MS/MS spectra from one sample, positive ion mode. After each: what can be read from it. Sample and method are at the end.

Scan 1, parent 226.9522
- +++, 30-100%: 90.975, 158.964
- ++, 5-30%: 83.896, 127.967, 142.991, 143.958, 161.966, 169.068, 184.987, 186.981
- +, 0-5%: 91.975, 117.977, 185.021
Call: Reads as inorganic or metal-containing ion. Retention time: 873 s.

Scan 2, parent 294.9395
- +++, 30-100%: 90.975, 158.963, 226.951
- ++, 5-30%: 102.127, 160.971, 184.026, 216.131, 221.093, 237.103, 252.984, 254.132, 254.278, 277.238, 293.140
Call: Reads as inorganic or metal-containing ion. Retention time: 874 s.

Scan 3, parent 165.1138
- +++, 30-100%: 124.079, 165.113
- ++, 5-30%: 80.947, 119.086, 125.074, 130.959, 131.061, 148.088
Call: Tentative composition C8H13N4+. This scan alone may not settle the call. Retention time: 873 s.

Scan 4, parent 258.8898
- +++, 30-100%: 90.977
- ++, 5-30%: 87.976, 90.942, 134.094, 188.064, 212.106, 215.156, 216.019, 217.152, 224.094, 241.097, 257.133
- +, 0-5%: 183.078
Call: Probably not a sample metabolite as such: salt cluster ion, CH5O4Cl2Na3K+. This scan alone may not settle the call. Retention time: 853 s.

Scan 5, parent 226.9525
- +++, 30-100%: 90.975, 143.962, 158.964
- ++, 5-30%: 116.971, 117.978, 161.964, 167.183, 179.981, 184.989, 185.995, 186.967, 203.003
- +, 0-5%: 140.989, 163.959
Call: Reads as inorganic or metal-containing ion. This scan alone may not settle the call. Retention time: 844 s.

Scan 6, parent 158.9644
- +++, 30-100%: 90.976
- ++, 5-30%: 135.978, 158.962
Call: Reads as inorganic or metal-containing ion. Retention time: 843 s.

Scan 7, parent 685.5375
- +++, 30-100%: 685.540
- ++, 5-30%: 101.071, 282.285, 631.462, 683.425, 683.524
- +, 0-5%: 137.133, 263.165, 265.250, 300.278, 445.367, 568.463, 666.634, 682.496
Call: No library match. Formula: undetermined. Low-mass fragments fit 137.133 C10H17+, 101.071 C4H9N2O+. Retention time: 826 s.

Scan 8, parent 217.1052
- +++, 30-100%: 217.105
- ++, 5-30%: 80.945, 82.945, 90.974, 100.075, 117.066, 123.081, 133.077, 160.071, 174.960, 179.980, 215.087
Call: Reads as inorganic or metal-containing ion. This scan alone may not settle the call. Retention time: 842 s.

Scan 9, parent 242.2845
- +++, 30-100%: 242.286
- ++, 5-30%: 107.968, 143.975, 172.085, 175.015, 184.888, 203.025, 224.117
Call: Tentative composition C16H36N+. Retention time: 866 s.

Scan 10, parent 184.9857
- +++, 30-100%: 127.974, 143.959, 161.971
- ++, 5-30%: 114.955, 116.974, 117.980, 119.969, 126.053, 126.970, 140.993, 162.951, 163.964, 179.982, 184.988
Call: Reads as inorganic or metal-containing ion. Retention time: 842 s.

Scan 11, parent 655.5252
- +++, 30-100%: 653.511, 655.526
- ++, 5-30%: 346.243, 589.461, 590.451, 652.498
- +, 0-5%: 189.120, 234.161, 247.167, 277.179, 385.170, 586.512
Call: Reads as inorganic or metal-containing ion. This scan alone may not settle the call. Retention time: 833 s.

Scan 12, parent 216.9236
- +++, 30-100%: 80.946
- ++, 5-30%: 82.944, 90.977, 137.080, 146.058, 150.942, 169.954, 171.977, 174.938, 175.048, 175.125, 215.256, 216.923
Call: Probably not a sample metabolite as such: salt cluster ion, C2O2ClF3Na3+. Retention time: 874 s.

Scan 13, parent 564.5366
- +++, 30-100%: 264.270 [C18H34N+], 546.524 [C36H68NO2+]
- ++, 5-30%: 79.053, 123.116 [C9H15+], 252.271, 258.162, 265.268, 282.284, 283.280, 528.530, 547.526, 548.532, 561.393, 561.502
Call: Likely formula C36H69NO3 ([M+H]+, ion C36H70NO3+). This scan alone may not settle the call. Retention time: 838 s.

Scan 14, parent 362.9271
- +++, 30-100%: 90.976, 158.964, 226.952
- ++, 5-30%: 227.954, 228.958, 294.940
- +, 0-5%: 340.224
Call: Reads as inorganic or metal-containing ion. Retention time: 876 s.

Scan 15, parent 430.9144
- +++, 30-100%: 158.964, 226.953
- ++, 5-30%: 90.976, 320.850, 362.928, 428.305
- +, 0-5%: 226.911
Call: Reads as inorganic or metal-containing ion. Retention time: 876 s.

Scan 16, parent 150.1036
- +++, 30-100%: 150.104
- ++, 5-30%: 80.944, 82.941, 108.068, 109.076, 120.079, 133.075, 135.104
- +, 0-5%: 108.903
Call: Tentative composition C8H12N3+. Retention time: 879 s.

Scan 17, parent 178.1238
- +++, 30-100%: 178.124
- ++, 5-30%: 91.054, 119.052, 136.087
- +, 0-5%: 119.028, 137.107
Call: Tentative composition C11H16NO+. This scan alone may not settle the call. Retention time: 876 s.

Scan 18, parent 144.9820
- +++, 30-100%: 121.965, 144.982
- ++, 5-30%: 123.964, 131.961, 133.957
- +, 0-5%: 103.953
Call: Reads as inorganic or metal-containing ion. Retention time: 838 s.

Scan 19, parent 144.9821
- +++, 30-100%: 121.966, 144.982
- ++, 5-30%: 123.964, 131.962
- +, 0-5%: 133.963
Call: Reads as inorganic or metal-containing ion. Retention time: 869 s.

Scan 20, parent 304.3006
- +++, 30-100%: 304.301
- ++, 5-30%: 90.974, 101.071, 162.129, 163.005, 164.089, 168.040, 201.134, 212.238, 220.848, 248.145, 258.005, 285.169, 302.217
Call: Composition C21H38N+; not identified further. Retention time: 865 s.

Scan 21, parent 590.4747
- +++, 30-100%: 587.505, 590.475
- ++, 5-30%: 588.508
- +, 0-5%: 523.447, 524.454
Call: Tentative composition C34H65NNaO5+. Retention time: 824 s.

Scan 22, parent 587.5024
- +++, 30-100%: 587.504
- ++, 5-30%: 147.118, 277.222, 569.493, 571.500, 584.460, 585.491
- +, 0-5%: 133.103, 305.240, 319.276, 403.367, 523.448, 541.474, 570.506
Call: Tentative composition C38H67O4+. This scan alone may not settle the call. Retention time: 832 s.

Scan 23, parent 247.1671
- +++, 30-100%: 124.087 [C6H10N3+]
- ++, 5-30%: 81.066, 123.079 [C6H9N3+•], 177.100
Call: Tentative composition C12H19N6+. This scan alone may not settle the call. Retention time: 825 s.

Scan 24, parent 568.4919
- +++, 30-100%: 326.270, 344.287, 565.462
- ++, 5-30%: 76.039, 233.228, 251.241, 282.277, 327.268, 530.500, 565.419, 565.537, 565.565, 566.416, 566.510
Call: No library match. Formula: undetermined. Low-mass fragments fit 76.039 C2H6NO2+. Retention time: 825 s.

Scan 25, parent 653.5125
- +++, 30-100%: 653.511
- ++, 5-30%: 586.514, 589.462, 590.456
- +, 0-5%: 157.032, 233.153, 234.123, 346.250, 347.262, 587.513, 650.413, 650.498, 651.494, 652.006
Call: Tentative composition C40H70NaO5+. This ion alone may not settle the call. Retention time: 843 s.

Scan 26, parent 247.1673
- +++, 30-100%: 124.086 [C6H10N3+]
- ++, 5-30%: 125.091, 206.142, 247.168
Call: Composition C12H19N6+; not identified further. This scan alone may not settle the call. Retention time: 878 s.

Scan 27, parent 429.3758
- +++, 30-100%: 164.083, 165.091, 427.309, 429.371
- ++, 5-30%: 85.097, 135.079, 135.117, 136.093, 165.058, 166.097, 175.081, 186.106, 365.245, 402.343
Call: Composition C29H49O2+; not identified further. This scan alone may not settle the call. Retention time: 816 s.

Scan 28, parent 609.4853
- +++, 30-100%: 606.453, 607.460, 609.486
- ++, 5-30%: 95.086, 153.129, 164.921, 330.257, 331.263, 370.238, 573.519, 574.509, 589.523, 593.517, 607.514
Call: Tentative composition C40H65O4+. This scan alone may not settle the call. Retention time: 823 s.

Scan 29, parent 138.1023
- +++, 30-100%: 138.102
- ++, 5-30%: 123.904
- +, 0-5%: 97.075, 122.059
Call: Tentative composition C7H12N3+. This scan alone may not settle the call. Retention time: 878 s.

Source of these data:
Species: Mus musculus
Mass spectrometer: maXis
Preparation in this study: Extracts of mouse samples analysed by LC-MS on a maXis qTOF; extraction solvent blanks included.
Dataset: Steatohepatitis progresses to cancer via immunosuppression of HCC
